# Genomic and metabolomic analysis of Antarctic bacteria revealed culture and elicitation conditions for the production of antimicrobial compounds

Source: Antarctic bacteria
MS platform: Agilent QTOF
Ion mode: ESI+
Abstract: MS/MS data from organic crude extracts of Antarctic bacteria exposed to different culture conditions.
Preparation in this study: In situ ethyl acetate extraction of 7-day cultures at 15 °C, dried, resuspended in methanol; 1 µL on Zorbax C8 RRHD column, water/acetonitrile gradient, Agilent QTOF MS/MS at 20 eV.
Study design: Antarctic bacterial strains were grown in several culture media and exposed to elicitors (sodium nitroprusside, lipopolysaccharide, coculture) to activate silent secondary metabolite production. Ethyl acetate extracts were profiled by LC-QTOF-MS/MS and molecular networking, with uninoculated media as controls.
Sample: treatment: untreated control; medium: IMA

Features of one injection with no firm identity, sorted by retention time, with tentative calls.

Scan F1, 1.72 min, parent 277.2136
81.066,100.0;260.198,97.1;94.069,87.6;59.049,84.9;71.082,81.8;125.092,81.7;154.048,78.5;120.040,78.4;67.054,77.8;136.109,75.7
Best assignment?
Best ion formula, uncertain: C18H29O2+. A better scan would help confirm this. Some main peaks are unassigned, so the spectrum may be mixed.

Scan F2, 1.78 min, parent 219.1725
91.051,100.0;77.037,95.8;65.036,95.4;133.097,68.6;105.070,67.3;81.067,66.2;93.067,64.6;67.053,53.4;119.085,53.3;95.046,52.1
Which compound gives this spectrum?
Ion formula C15H23O+; adduct and structure open. Some main peaks are unassigned, so the spectrum may be mixed.

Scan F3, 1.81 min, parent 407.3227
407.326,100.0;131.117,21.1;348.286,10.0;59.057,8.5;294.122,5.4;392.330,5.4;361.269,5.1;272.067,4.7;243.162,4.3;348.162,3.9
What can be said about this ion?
No formula scored well. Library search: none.

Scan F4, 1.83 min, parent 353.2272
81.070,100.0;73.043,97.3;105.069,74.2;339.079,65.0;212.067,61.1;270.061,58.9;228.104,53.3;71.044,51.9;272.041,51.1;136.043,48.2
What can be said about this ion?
Best ion formula, uncertain: C18H34NaO5+. A better scan would help confirm this. Some main peaks are unassigned, so the spectrum may be mixed.

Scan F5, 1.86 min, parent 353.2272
353.231,100.0 <precursor>;335.215,2.0 <C18H32NaO4+>;192.074,1.3;335.233,1.2;338.222,0.8;336.233,0.6
Best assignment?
Best ion formula, uncertain: C18H34NaO5+. A better scan would help confirm this.

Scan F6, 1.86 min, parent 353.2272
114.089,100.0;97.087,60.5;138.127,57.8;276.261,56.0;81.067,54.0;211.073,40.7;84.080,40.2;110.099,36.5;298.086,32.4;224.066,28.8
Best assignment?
Fragments with one fitting formula: 138.127 C9H16N+, 84.080 C5H10N+. No formula scored well. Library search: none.

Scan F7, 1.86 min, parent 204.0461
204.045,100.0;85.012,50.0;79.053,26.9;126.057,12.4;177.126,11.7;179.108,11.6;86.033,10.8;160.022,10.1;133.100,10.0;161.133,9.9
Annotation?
Ranked ion formulas (unconfirmed): C11H10NOS+ 0.81. The first would be C11H9NOS as [M+H]+. Assuming C11H10NOS+: fragment formulas: 160.022 C9H6NS+, 85.012 C4H5S+, 79.053 C6H7+. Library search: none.

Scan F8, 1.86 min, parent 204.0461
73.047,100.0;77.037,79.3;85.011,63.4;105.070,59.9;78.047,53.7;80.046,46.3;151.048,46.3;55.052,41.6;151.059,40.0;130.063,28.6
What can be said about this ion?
Fragments with one fitting formula: 105.070 C8H9+. No formula scored well. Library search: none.

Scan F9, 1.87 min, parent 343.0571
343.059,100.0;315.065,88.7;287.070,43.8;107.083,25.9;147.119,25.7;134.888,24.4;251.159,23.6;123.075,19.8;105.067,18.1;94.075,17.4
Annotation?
No formula scored well. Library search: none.

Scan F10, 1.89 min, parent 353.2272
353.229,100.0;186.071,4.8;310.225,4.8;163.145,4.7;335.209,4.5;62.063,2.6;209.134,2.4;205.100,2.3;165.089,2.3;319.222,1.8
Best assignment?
Best ion formula, uncertain: C18H34NaO5+. A better scan would help confirm this.

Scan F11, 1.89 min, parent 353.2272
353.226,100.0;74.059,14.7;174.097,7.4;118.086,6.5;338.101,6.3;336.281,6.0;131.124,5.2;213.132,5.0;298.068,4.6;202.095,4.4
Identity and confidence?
Best ion formula, uncertain: C18H34NaO5+. A better scan would help confirm this.

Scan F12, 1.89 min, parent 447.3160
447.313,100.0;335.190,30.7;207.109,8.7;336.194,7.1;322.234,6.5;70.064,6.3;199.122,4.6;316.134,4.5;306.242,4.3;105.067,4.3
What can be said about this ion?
Fragments with one fitting formula: 70.064 C4H8N+. No formula scored well. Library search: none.

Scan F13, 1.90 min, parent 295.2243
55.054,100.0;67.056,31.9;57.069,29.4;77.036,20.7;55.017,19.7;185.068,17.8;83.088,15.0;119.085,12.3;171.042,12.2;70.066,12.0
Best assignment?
Fragments with one fitting formula: 70.066 C4H8N+, 57.069 C4H9+, 55.054 C4H7+, 55.017 C3H3O+. No formula scored well. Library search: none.

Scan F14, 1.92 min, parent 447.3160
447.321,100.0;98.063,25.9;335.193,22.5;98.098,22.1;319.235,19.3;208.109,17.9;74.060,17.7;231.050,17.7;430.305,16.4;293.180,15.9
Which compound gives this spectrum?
Fragments with one fitting formula: 74.060 C3H8NO+. No formula scored well. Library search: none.

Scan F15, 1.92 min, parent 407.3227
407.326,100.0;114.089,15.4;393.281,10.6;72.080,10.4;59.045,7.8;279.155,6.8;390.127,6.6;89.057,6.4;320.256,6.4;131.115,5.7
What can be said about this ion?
Fragments with one fitting formula: 72.080 C4H10N+. No formula scored well. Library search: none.

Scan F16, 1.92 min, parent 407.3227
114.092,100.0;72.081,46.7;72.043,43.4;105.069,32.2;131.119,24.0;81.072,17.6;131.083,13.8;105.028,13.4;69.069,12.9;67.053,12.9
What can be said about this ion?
Fragments with one fitting formula: 131.119 C6H15N2O+, 72.081 C4H10N+, 72.043 C3H6NO+, 69.069 C5H9+. Ranked ion formulas (unconfirmed): C24H43N2O3+ 0.21. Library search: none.

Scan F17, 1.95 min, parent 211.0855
211.085,100.0 <precursor>;193.075,30.0 <C13H9N2+>;169.076,17.5 <C11H9N2+>;195.082,6.3;167.056,5.0;140.046,4.7;141.054,4.4;109.066,3.2;57.070,3.0;194.072,2.8
Best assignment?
C13H11N2O+; most likely C13H10N2O as [M+H]+. No structure assigned. A better scan would help confirm this.
Ranked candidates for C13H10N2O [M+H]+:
  23% 1-acetyl beta carboline, CC(=O)c1nccc2c1[nH]c1ccccc12
  77% other

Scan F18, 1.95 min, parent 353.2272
353.230,100.0 <precursor>;335.221,11.8 <C18H32NaO4+>;336.225,7.1;148.092,1.7;339.179,1.4;231.146,1.3;172.075,1.3;76.074,1.1;203.143,1.1;335.362,1.0
What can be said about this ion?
Best ion formula, uncertain: C18H34NaO5+. A better scan would help confirm this.

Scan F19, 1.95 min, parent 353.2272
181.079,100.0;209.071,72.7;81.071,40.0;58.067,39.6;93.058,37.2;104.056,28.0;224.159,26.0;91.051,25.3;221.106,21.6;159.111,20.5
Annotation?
Best ion formula, uncertain: C18H34NaO5+. A better scan would help confirm this. Some main peaks are unassigned, so the spectrum may be mixed.

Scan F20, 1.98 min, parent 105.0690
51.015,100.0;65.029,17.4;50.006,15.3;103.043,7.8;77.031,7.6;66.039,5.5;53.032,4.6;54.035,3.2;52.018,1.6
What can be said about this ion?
Best ion formula, uncertain: C8H9+. A better scan would help confirm this. Some main peaks are unassigned, so the spectrum may be mixed.

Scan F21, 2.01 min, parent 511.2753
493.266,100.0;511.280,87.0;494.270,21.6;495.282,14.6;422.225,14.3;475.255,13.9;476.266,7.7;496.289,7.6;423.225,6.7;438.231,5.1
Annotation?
Precursor loses H2O to 493.266, 2 H2O to 475.255. Ranked ion formulas (unconfirmed): C24H39N4O8+ 0.52. The first would be C24H38N4O8 as [M+H]+. Assuming C24H39N4O8+: main product ions: 493.266 C24H37N4O7+, 475.255 C24H35N4O6+, 423.225 C20H31N4O6+, 422.225 C21H32N3O6+. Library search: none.

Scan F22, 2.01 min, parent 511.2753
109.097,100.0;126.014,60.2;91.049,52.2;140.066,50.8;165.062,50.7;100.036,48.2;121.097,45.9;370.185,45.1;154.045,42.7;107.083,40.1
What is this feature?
No formula scored well. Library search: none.

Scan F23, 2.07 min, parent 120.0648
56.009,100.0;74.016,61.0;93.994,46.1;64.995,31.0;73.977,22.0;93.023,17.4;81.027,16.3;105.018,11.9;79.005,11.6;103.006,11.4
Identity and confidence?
Best ion formula, uncertain: C4H10NO3+. Some main peaks are unassigned, so the spectrum may be mixed.

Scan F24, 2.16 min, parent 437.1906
162.065,100.0;147.074,89.8;81.066,80.2;87.043,63.5 <C4H7O2+>;159.046,57.8;159.076,49.3 <C9H12NaO+>;412.210,48.8;143.053,40.0;183.101,38.3 <C10H15O3+>;437.190,28.0 <precursor>
Which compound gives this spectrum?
Best ion formula, uncertain: C24H30NaO6+. This ion alone may not settle the call.

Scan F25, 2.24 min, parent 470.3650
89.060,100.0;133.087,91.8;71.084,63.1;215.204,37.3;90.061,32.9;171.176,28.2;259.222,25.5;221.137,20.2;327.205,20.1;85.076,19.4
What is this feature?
Best ion formula, uncertain: C23H52NO8+.

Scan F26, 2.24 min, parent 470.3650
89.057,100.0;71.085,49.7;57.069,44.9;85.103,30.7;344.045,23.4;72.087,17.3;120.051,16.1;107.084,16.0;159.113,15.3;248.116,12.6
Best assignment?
Best ion formula, uncertain: C23H52NO8+. A better scan would help confirm this. Some main peaks are unassigned, so the spectrum may be mixed.

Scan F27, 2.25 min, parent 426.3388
89.059,100.0 <C4H9O2+>;85.101,37.8 <C6H13+>;73.062,23.6;71.087,20.8 <C5H11+>;176.037,12.4;277.799,12.2;109.103,11.8;112.086,10.5;123.078,10.0;383.207,9.5
What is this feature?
C21H48NO7+; most likely C21H44O7 as [M+NH4]+. No structure assigned. Likely class: Organooxygen compounds. A better scan would help confirm this.
Ranked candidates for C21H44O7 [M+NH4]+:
  27% CCCCCCCCCOCCOCCOCCOCCOCCOCCO
  73% other

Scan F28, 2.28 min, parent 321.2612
89.058,100.0;71.087,49.1 <C5H11+>;85.102,39.2 <C6H13+>;90.065,25.0;133.084,20.8;91.052,19.8;57.067,11.7;235.183,10.9;222.183,9.9;304.241,8.5
Identity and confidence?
C17H37O5+; most likely C17H36O5 as [M+H]+. No structure assigned. A better scan would help confirm this.
Ranked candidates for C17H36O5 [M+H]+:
  23% 2-[2-[2-(2-nonoxyethoxy)ethoxy]ethoxy]ethanol, CCCCCCCCCOCCOCCOCCOCCO
  3% 2-[2-[2-[2-(3-methyloctoxy)ethoxy]ethoxy]ethoxy]ethanol, CCCCCC(C)CCOCCOCCOCCOCCO
  3% 2-[2-[2-[2-(4-methyloctoxy)ethoxy]ethoxy]ethoxy]ethanol, CCCCC(C)CCCOCCOCCOCCOCCO
  3% 1-decoxy-3-[2-(2-hydroxyethoxy)ethoxy]propan-2-ol, CCCCCCCCCCOCC(O)COCCOCCO
  3% 2-[2-[2-(2-nonan-2-yloxyethoxy)ethoxy]ethoxy]ethanol, CCCCCCCC(C)OCCOCCOCCOCCO
  65% other

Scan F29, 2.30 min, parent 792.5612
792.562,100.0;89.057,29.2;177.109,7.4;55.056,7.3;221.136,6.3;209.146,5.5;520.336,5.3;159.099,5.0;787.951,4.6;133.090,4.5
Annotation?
Best ion formula, uncertain: C38H82NO15+. A better scan would help confirm this.

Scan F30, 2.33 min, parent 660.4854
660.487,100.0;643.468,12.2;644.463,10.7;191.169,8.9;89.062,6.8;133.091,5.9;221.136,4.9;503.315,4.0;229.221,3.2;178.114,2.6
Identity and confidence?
Best ion formula, uncertain: C32H70NO12+. A better scan would help confirm this.

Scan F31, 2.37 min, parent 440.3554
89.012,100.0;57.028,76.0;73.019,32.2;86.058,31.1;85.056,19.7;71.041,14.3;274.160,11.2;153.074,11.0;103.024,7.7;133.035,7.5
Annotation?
Best ion formula, uncertain: C22H50NO7+. A better scan would help confirm this. Some main peaks are unassigned, so the spectrum may be mixed.

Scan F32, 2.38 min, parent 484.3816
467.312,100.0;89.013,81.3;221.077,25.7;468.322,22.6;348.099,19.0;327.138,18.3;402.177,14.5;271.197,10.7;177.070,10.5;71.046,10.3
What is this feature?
Ion formula C24H54NO8+; adduct and structure open. A better scan would help confirm this. Some main peaks are unassigned, so the spectrum may be mixed.

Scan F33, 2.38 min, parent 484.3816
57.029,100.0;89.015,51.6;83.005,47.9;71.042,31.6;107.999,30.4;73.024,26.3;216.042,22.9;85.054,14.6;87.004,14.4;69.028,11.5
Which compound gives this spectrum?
Best ion formula, uncertain: C24H54NO8+. A better scan would help confirm this. Some main peaks are unassigned, so the spectrum may be mixed.

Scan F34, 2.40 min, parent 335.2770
57.071,100.0 <C4H9+>;71.086,33.8 <C5H11+>;89.058,17.4;90.064,9.0;188.017,8.6;55.054,7.8 <C4H7+>;91.054,5.5 <C7H7+>;72.087,5.3;55.016,4.8 <C3H3O+>;223.177,4.0
Identity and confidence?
C18H39O5+; most likely C18H38O5 as [M+H]+. No structure assigned. Likely class: Organooxygen compounds. A better scan would help confirm this.
Ranked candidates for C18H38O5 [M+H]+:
  13% 2-[2-[2-(2-decoxyethoxy)ethoxy]ethoxy]ethanol, CCCCCCCCCCOCCOCCOCCOCCO
  4% 1-[2-[2-[2-(2-butoxyethoxy)ethoxy]ethoxy]ethoxy]hexane, CCCCCCOCCOCCOCCOCCOCCCC
  83% other
